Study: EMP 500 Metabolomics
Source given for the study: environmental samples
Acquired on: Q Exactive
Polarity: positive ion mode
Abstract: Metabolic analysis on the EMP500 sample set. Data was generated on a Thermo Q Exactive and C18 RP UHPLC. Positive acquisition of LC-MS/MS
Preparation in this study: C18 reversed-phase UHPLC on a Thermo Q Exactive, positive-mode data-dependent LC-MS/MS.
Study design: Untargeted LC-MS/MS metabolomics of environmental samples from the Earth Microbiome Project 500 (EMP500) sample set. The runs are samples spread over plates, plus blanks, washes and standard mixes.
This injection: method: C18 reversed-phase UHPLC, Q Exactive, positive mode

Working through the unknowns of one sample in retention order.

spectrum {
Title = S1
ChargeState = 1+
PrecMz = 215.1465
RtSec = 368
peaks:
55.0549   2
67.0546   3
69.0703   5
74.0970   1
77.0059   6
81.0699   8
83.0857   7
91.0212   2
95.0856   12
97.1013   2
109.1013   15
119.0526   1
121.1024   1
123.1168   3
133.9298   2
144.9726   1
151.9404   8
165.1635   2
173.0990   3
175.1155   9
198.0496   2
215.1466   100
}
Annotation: Ion formula probably C12H23OS+.
Annotated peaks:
215.1466 = C12H23OS+ precursor
175.1155 = C9H19OS+ loss of C3H4
173.0990 = C9H17OS+ loss of C3H6
165.1635 = C12H21+ loss of H2OS
123.1168 = C9H15+ loss of C3H8OS
119.0526 = C5H11OS+ loss of C7H12
109.1013 = C8H13+ loss of C4H10OS
97.1013 = C7H13+ loss of C5H10OS
95.0856 = C7H11+ loss of C5H12OS
91.0212 = C3H7OS+ loss of C9H16
83.0857 = C6H11+ loss of C6H12OS
81.0699 = C6H9+ loss of C6H14OS
77.0059 = C2H5OS+ loss of C10H18
69.0703 = C5H9+ loss of C7H14OS
67.0546 = C5H7+ loss of C7H16OS
55.0549 = C4H7+ loss of C8H16OS

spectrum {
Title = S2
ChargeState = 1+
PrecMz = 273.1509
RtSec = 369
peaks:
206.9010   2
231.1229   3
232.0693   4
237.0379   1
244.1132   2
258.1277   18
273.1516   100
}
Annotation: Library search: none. Candidate ion formulas, none certain: C14H25O3S+ (47% of fragment height).

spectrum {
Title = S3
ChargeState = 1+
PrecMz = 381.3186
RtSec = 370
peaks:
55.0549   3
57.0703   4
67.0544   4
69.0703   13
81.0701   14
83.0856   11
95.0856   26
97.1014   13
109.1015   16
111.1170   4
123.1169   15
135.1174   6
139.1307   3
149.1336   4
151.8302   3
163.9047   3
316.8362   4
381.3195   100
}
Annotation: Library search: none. Candidate ion formulas, none certain: C24H45OS+ (80% of fragment height). By mass alone: 135.1174 C10H15+, 123.1169 C9H15+, 111.1170 C8H15+, 109.1015 C8H13+, 97.1014 C7H13+, 95.0856 C7H11+, 83.0856 C6H11+, 81.0701 C6H9+, 69.0703 C5H9+, 67.0544 C5H7+, 57.0703 C4H9+, 55.0549 C4H7+.

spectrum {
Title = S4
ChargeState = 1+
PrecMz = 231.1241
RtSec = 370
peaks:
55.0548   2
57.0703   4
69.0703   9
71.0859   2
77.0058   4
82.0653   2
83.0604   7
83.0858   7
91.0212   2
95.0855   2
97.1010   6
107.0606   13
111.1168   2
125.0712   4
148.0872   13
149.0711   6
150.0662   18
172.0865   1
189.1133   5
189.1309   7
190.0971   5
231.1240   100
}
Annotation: Likely formula C12H14N4O ([M+H]+, ion C12H15N4O+).
Annotated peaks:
231.1240 = C12H15N4O+ precursor
190.0971 = C10H12N3O+ loss of C2H3N
189.1133 = C10H13N4+ loss of C2H2O
172.0865 = C10H10N3+ loss of C2H5NO
150.0662 = C7H8N3O+ loss of C5H7N
149.0711 = C8H9N2O+ loss of C4H6N2
148.0872 = C8H10N3+ loss of C4H5NO
125.0712 = C6H9N2O+ loss of C6H6N2
107.0606 = C6H7N2+ loss of C6H8N2O
95.0855 = C7H11+ loss of C5H4N4O
83.0858 = C6H11+ loss of C6H4N4O
83.0604 = C4H7N2+ loss of C8H8N2O
82.0653 = C5H8N+ loss of C7H7N3O
71.0859 = C5H11+ loss of C7H4N4O
69.0703 = C5H9+ loss of C7H6N4O
57.0703 = C4H9+ loss of C8H6N4O
55.0548 = C4H7+ loss of C8H8N4O

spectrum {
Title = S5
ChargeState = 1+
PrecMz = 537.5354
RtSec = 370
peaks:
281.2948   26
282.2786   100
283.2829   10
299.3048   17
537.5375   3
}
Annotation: [M+H]+ of C34H68N2O2; a weak lead is N-[2-(hexadecanoylamino)ethyl]hexadecanamide, CCCCCCCCCCCCCCCC(=O)NCCNC(=O)CCCCCCCCCCCCCCC or something close to it. Likely class: Fatty Acyls.
Annotated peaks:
537.5375 = C34H69N2O2+ precursor
299.3048 = C18H39N2O+
282.2786 = C18H36NO+
281.2948 = C18H37N2+
Candidates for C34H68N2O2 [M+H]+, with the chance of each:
N-[2-(hexadecanoylamino)ethyl]hexadecanamide, CCCCCCCCCCCCCCCC(=O)NCCNC(=O)CCCCCCCCCCCCCCC: 0.68
other: 0.32

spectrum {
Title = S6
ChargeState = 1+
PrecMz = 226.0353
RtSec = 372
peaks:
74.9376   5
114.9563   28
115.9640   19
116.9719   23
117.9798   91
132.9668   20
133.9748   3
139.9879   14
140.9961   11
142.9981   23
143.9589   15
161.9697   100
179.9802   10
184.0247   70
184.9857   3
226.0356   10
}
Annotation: Reads as inorganic or metal-containing ion. A better scan would help confirm this.

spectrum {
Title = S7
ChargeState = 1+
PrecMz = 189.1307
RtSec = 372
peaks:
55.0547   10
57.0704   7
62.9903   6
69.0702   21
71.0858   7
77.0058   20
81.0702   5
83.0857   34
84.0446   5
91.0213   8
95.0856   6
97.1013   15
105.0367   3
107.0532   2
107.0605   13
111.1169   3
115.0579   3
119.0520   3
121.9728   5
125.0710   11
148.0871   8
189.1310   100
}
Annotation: Likely formula C10H20OS ([M+H]+, ion C10H21OS+).
Annotated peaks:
189.1310 = C10H21OS+ precursor
119.0520 = C5H11OS+ loss of C5H10
115.0579 = C6H11S+ loss of C4H10O
111.1169 = C8H15+ loss of C2H6OS
107.0532 = C4H11OS+ loss of C6H10
105.0367 = C4H9OS+ loss of C6H12
97.1013 = C7H13+ loss of C3H8OS
95.0856 = C7H11+ loss of C3H10OS
91.0213 = C3H7OS+ loss of C7H14
83.0857 = C6H11+ loss of C4H10OS
81.0702 = C6H9+ loss of C4H12OS
77.0058 = C2H5OS+ loss of C8H16
71.0858 = C5H11+ loss of C5H10OS
69.0702 = C5H9+ loss of C5H12OS
62.9903 = CH3OS+ loss of C9H18
57.0704 = C4H9+ loss of C6H12OS
55.0547 = C4H7+ loss of C6H14OS

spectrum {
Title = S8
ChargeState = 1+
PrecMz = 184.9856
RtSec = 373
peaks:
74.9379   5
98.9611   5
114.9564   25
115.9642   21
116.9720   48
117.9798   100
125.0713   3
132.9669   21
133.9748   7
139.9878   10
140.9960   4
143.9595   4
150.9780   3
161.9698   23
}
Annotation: Reads as inorganic or metal-containing ion.
